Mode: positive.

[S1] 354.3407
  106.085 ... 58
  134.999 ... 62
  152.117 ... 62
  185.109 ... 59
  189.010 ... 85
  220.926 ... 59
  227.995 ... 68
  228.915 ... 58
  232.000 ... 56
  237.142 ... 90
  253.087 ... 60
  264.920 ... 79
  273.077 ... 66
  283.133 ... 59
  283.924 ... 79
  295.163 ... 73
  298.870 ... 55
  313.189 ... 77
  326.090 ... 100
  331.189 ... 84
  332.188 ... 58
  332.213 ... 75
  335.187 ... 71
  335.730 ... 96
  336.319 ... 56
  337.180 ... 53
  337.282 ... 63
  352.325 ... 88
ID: Best ion formula, uncertain: C22H44NO2+. A better scan would help confirm this. Some main peaks are unassigned, so the spectrum may be mixed. Eluted at 9.0 min.

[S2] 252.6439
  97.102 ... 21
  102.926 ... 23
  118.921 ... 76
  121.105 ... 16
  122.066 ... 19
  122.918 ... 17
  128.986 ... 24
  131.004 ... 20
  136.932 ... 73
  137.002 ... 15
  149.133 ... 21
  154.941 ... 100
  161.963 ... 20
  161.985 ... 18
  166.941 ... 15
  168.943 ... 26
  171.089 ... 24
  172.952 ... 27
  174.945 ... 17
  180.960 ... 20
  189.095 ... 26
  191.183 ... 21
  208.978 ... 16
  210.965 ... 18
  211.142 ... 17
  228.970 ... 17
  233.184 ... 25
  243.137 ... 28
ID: Formula: undetermined. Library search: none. Eluted at 9.5 min.

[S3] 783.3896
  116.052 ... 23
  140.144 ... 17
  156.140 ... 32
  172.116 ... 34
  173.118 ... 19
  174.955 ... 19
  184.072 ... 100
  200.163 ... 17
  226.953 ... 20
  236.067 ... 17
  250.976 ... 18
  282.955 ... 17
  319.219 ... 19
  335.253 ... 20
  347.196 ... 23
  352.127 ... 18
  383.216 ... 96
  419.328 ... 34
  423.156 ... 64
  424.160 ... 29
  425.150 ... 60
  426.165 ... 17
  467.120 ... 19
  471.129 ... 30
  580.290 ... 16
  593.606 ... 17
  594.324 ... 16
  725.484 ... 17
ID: Low-mass fragments fit 156.140 C9H18NO+, 140.144 C9H18N+. Formula: undetermined. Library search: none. Eluted at 12.2 min.

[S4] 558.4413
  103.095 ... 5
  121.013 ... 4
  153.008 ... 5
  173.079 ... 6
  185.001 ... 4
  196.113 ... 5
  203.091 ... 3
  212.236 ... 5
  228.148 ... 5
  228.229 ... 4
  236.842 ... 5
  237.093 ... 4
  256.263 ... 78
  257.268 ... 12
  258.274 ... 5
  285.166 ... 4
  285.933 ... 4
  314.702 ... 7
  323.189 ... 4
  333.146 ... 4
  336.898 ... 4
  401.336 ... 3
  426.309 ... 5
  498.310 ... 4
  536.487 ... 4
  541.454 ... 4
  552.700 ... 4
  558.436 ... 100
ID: Formula candidates: C31H60NO7+, score 0.66. Top candidate: [M+H]+ of C31H59NO7. Under C31H60NO7+: main product ions: 256.263 C16H34NO+, 228.229 C14H30NO+, 212.236 C14H30N+, 203.091 C9H15O5+, 196.113 C14H14N+, 173.079 C8H13O4+, 121.013 C3H5O5+. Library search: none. Eluted at 12.3 min.

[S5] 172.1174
  112.961 ... 27
  116.052 ... 100 (C5H10NS+ loss of C4H8)
  118.052 ... 29
  145.080 ... 34
ID: Best ion formula, uncertain: C9H18NS+. Eluted at 12.6 min.
Chance of each structure for C9H17NS [M+H]+: CC1=NC(CC(C)C)SC1C 0.35; not listed 0.65

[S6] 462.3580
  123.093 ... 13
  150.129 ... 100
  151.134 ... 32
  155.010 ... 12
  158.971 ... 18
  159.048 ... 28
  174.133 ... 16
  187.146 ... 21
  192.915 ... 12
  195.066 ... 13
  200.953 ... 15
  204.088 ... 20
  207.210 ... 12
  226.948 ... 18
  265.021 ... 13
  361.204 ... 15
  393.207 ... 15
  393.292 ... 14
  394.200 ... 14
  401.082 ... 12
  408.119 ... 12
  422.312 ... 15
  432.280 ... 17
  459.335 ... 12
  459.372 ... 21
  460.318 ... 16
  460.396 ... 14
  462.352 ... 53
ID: Low-mass fragments fit 150.129 C10H16N+, 123.093 C7H11N2+. Formula: undetermined. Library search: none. Eluted at 13.3 min.

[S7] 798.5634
  107.071 ... 4 (C4H11O3+)
  121.086 ... 4
  130.162 ... 5
  136.028 ... 5
  136.113 ... 100 (C9H14N+)
  137.115 ... 29
  149.116 ... 4 (C7H17O3+)
  184.075 ... 27
  184.988 ... 4
  185.104 ... 4
  226.953 ... 8
  273.186 ... 5 (C18H25O2+)
  390.325 ... 5
  430.915 ... 4
  453.966 ... 5
  458.323 ... 4
  470.848 ... 4
  657.529 ... 4
  659.616 ... 4
  665.437 ... 4
  665.914 ... 4
  672.633 ... 4
  686.447 ... 4
  731.404 ... 5
  732.400 ... 4
  795.532 ... 7
  796.550 ... 4
  798.565 ... 6 (C44H81NO9P+ precursor)
ID: Tentatively the lipid PC 36:4;O (C44H80NO9P, [M+H]+). Eluted at 13.4 min.

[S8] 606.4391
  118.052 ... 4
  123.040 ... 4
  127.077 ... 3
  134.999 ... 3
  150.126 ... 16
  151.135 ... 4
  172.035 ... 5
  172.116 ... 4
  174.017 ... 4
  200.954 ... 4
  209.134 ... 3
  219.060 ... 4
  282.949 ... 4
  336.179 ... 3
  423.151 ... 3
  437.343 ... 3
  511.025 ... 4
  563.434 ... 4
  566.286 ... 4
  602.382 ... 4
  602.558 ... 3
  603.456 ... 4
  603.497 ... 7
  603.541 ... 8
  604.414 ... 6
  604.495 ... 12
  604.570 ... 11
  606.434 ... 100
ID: Precursor loses HNCO to 563.434. Low-mass fragments fit 127.077 C7H11O2+. Formula: undetermined. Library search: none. Eluted at 14.0 min.

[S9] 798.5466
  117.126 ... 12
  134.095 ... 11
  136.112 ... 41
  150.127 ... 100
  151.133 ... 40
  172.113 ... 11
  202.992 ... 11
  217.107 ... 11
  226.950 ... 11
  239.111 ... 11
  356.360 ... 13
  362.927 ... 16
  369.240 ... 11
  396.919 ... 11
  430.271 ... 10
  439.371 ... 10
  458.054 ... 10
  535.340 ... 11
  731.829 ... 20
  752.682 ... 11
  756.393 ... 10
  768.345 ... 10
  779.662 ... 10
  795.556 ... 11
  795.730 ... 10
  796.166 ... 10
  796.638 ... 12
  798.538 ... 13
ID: Low-mass fragments fit 117.126 C7H17O+. Formula: undetermined. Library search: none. Eluted at 14.1 min.

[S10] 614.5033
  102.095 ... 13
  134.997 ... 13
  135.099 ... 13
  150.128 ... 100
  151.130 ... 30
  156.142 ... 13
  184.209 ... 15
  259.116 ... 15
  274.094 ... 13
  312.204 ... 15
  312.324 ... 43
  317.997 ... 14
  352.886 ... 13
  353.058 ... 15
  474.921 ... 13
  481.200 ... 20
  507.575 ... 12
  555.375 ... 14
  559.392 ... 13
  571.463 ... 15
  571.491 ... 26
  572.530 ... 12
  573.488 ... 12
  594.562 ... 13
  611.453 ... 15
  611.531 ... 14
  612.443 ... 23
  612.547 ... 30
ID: Precursor loses HNCO to 571.491. Low-mass fragments fit 150.128 C10H16N+. Formula: undetermined. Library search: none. Eluted at 14.4 min.

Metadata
Organism or sample type: Veillonella sp. 6127
Mass spectrometer: maXis
Preparation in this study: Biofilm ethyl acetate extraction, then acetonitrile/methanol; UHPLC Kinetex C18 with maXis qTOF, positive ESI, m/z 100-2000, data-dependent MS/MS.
Material: biofilm extract
Project: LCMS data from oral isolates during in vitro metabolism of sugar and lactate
